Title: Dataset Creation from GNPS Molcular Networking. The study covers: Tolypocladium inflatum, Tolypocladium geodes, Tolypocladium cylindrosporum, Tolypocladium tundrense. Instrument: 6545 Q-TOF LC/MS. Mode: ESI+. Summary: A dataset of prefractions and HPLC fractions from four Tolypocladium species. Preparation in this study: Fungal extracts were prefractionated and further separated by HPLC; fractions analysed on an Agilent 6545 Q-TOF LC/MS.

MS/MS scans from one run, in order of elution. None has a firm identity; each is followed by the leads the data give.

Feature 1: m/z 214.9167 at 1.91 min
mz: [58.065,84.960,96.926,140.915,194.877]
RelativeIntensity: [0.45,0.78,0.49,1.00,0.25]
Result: Reads as inorganic or metal-containing ion.

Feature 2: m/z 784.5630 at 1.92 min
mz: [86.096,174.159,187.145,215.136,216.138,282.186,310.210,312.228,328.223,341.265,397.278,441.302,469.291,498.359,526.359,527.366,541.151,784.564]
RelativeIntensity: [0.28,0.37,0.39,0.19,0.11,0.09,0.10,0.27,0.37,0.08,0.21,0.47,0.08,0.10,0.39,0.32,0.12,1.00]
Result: Small ions: 86.096 C5H12N+.

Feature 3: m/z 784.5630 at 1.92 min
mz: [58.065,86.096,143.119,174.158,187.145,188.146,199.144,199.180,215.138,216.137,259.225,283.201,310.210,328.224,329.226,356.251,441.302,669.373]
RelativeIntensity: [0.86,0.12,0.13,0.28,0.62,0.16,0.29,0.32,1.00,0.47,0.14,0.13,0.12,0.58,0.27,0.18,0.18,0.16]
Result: Ion formula probably C38H74N9O8+.
Peak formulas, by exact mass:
  58.065 C3H8N+
  86.096 C5H12N+
  187.145 C9H19N2O2+
  199.144 C10H19N2O2+
  199.180 C11H23N2O+
  215.138 C10H19N2O3+
  216.137 C14H18NO+
  259.225 C11H27N6O+
  283.201 C15H27N2O3+
  441.302 C17H41N6O7+

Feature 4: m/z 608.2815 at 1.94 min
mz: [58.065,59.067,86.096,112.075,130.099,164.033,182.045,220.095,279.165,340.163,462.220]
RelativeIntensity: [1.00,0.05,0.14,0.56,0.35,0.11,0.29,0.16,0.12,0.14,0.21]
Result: Small ions: 86.096 C5H12N+, 58.065 C3H8N+.

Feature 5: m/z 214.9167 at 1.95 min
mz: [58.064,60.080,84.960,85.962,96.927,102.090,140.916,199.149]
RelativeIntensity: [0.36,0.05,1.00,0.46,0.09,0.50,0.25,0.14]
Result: Reads as inorganic or metal-containing ion. A better scan would help confirm this.

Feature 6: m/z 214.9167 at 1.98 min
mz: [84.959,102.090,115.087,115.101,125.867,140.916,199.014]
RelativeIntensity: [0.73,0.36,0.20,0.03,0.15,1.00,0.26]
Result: Reads as inorganic or metal-containing ion. A better scan would help confirm this.

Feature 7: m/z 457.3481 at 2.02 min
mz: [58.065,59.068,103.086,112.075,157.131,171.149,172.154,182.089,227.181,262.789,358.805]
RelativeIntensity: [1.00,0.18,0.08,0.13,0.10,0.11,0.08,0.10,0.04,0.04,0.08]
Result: Small ions: 103.086 C4H11N2O+, 58.065 C3H8N+. Ranked ion formulas (unconfirmed): C22H45N6O4+ (score 0.10, explains 58%).

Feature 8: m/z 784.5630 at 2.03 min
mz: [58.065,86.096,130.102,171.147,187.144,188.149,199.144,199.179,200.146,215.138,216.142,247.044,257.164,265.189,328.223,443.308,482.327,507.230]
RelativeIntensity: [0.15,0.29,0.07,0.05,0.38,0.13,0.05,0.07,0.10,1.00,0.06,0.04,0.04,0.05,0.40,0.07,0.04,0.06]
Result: Ion formula probably C38H74N9O8+.
Peak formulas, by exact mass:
  58.065 C3H8N+
  86.096 C5H12N+
  187.144 C9H19N2O2+
  199.144 C10H19N2O2+
  215.138 C10H19N2O3+
  257.164 C16H21N2O+
  482.327 C19H44N7O7+

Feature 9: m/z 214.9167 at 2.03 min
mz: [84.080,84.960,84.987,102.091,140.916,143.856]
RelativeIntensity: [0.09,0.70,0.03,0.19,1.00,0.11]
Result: Reads as inorganic or metal-containing ion.

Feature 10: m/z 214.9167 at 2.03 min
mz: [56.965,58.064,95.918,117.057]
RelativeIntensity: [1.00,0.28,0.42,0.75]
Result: Reads as inorganic or metal-containing ion. A better scan would help confirm this.

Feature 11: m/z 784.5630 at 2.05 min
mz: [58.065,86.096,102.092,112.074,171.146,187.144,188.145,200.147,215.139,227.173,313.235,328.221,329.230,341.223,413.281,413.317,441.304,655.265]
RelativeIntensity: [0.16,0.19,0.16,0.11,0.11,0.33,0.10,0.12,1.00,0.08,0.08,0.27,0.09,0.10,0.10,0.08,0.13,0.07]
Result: Ion formula probably C38H74N9O8+.
Peak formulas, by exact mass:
  58.065 C3H8N+
  86.096 C5H12N+
  102.092 C5H12NO+
  187.144 C9H19N2O2+
  215.139 C10H19N2O3+
  227.173 C8H19N8+
  329.230 C14H29N6O3+

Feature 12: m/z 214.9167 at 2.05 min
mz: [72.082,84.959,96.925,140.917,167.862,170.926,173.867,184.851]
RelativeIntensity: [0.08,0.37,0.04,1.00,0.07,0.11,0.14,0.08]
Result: Reads as inorganic or metal-containing ion.

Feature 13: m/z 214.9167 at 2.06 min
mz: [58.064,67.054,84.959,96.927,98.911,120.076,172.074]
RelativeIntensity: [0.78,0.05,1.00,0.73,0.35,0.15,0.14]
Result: Reads as inorganic or metal-containing ion. A better scan would help confirm this.

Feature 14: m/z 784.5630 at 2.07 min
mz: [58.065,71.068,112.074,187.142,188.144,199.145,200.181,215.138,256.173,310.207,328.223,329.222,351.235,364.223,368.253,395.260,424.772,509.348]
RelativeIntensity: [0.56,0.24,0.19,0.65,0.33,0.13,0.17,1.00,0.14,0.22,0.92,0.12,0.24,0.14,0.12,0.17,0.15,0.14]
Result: Ion formula probably C38H74N9O8+.
Peak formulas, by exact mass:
  58.065 C3H8N+
  188.144 C13H18N+
  199.145 C10H19N2O2+
  310.207 C11H28N5O5+
  329.222 C20H29N2O2+
  509.348 C29H49O7+

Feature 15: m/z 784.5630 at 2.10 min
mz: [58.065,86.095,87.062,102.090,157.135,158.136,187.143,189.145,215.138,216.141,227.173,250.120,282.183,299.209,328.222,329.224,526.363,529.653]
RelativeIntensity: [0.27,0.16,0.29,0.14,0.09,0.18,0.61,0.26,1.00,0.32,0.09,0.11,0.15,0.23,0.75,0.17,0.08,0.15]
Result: Ion formula probably C38H74N9O8+.
Peak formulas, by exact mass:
  58.065 C3H8N+
  86.095 C5H12N+
  102.090 C5H12NO+
  189.145 C6H17N6O+
  215.138 C10H19N2O3+
  227.173 C8H19N8+

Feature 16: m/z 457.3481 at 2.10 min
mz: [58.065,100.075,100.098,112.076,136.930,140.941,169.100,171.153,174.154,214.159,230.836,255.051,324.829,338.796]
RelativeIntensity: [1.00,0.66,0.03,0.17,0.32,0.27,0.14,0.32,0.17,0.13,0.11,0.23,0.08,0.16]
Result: Small ions: 112.076 C6H10NO+, 58.065 C3H8N+.

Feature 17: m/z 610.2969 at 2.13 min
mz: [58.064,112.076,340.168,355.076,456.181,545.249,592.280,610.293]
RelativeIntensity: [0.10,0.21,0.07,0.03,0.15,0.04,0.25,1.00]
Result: Small ions: 112.076 C6H10NO+, 58.064 C3H8N+.

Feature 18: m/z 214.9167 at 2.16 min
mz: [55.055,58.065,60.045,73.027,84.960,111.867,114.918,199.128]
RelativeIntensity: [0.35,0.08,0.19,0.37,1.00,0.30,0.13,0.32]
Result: Reads as inorganic or metal-containing ion. A better scan would help confirm this.

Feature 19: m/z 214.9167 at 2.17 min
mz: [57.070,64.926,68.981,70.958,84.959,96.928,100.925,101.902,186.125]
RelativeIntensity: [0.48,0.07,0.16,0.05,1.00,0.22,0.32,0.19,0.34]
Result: Reads as inorganic or metal-containing ion.

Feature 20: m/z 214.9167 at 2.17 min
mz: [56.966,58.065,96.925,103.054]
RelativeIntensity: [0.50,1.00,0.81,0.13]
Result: Reads as inorganic or metal-containing ion.

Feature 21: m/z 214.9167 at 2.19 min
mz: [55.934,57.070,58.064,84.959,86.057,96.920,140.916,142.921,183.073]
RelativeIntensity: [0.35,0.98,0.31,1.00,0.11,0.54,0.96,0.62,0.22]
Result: Reads as inorganic or metal-containing ion.

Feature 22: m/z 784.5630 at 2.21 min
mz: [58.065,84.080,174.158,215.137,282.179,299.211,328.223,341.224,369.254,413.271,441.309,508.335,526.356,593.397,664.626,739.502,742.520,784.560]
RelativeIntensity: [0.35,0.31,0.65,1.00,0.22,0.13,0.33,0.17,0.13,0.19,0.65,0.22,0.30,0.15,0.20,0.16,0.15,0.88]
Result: Precursor loses C2H7N to 739.502. Small ions: 84.080 C5H10N+, 58.065 C3H8N+.

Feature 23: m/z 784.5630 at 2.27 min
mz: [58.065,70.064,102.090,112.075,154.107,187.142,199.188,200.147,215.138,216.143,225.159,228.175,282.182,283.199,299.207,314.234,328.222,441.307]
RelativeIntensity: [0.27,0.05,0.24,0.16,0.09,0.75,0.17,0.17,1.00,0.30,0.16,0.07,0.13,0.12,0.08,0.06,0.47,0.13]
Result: Ion formula probably C38H74N9O8+.
Peak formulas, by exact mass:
  58.065 C3H8N+
  112.075 C6H10NO+
  225.159 C12H21N2O2+
  228.175 C16H22N+
  282.182 C14H24N3O3+
  299.207 C14H27N4O3+
  441.307 C22H41N4O5+

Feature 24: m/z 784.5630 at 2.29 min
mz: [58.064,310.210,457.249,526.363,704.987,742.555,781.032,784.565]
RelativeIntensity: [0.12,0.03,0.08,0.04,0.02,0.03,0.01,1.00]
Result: Precursor loses C2H2O to 742.555. Small ions: 58.064 C3H8N+.

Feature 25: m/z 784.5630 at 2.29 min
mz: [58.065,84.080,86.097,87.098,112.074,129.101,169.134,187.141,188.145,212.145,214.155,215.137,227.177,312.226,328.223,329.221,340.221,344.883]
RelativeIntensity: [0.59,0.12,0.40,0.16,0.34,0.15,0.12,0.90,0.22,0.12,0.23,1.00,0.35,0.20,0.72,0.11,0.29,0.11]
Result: Ion formula probably C38H74N9O8+.
Peak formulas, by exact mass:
  58.065 C3H8N+
  84.080 C5H10N+
  86.097 C5H12N+
  169.134 C9H17N2O+
  214.155 C10H20N3O2+
  329.221 C20H29N2O2+
